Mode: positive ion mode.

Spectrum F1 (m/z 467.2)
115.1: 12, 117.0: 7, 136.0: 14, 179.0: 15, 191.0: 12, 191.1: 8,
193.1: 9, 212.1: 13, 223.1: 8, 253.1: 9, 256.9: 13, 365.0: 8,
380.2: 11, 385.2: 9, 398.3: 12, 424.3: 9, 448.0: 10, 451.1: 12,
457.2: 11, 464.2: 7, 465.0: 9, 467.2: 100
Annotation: Tentative composition C21H32NaO10+. Another ion of the same compound would help confirm this. RT = 2.5 min

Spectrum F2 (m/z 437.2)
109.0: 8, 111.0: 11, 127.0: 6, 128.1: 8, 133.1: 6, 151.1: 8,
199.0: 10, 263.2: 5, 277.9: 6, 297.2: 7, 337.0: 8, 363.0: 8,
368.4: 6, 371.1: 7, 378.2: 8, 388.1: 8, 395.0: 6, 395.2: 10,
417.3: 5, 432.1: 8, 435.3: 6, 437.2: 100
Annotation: Tentative composition C18H38NaO10+. Another ion of the same compound would help confirm this. RT = 2.6 min

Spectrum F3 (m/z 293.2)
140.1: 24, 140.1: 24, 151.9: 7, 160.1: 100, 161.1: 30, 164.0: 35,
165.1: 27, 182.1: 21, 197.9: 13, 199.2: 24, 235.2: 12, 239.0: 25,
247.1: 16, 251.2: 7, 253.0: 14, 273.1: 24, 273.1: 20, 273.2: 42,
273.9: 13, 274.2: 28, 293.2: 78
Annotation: [M+H]+ of C14H32N2O4, probably Edetol, CC(O)CN(CCN(CC(C)O)CC(C)O)CC(C)O. RT = 1.4 min

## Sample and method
Species: Homo sapiens
Instrument: maXis
Study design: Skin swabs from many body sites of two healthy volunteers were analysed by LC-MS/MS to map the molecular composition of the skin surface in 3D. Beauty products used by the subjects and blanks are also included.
Material: skin swab
Method: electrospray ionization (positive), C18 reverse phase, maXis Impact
Extract: ethanol-water (1:1)
Clinical group: healthy
Dataset: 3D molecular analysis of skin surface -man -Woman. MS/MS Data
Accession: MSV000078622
